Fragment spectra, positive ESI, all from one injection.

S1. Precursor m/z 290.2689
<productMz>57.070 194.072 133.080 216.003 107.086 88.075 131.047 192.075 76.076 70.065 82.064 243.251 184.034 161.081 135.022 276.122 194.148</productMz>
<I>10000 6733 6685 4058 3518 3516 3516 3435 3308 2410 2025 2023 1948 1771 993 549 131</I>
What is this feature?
Tentative composition C16H36NO3+. Much of the strong signal is not assigned to this ion. RT = 853 s

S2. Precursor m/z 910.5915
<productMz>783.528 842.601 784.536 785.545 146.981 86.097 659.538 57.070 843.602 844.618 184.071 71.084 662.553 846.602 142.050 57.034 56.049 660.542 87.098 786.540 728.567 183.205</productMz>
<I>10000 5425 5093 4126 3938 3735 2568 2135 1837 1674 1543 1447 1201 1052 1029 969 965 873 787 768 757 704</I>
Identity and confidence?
Low-mass fragments fit 142.050 C6H8NO3+, 86.097 C5H12N+, 57.070 C4H9+, 57.034 C3H5O+, 56.049 C3H6N+. RT = 853 s

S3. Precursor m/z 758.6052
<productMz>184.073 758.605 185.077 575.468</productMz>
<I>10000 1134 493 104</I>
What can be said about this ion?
Tentative composition C43H85NO7P+. RT = 854 s.
Peak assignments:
m/z 184.073 C5H15NO4P+
m/z 758.605 C43H85NO7P+ (precursor)

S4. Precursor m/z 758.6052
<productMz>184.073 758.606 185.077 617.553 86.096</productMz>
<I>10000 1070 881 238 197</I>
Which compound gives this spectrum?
Ion C43H85NO7P+, likely [M+H]+ of C43H84NO7P; structure open. Class: Glycerophospholipids. Confidence 0.87. RT = 854 s.
Peak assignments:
m/z 184.073 C5H15NO4P+
m/z 758.606 C43H85NO7P+ (precursor)

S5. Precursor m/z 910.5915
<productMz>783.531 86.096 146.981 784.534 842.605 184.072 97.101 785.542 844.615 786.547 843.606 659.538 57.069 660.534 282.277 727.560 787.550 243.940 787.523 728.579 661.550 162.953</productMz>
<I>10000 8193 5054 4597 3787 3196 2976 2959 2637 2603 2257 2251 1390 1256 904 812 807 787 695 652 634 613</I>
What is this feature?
Low-mass fragments fit 97.101 C7H13+, 86.096 C5H12N+, 57.069 C4H9+. RT = 855 s

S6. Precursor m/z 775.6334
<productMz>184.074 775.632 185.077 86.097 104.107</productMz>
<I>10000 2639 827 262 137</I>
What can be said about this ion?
Probably SM 38:1;O3, C43H88N2O7P, as [M]+. Confidence 0.85. RT = 883 s.
Peak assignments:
m/z 184.074 C5H15NO4P+
m/z 775.632 C43H88N2O7P+ (precursor)

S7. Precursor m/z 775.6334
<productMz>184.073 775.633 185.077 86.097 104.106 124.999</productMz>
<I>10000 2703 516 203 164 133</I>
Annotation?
Probably SM 38:1;O3, C43H88N2O7P, as [M]+. Confidence 0.85. RT = 885 s.
Peak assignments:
m/z 184.073 C5H15NO4P+
m/z 775.633 C43H88N2O7P+ (precursor)

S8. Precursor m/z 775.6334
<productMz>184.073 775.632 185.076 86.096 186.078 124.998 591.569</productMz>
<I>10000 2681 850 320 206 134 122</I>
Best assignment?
Probably SM 38:1;O3, C43H88N2O7P, as [M]+. Confidence 0.85. RT = 890 s.
Peak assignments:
m/z 184.073 C5H15NO4P+
m/z 775.632 C43H88N2O7P+ (precursor)

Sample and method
Organism: Tunicata
MS platform: 6545 Q-TOF LC/MS
Preparation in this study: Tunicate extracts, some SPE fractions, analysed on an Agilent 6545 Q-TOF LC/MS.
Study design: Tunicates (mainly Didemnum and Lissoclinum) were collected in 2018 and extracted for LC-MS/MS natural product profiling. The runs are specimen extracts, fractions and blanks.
Material: tunicate
Method: Agilent 6545 Q-TOF LC/MS
Title: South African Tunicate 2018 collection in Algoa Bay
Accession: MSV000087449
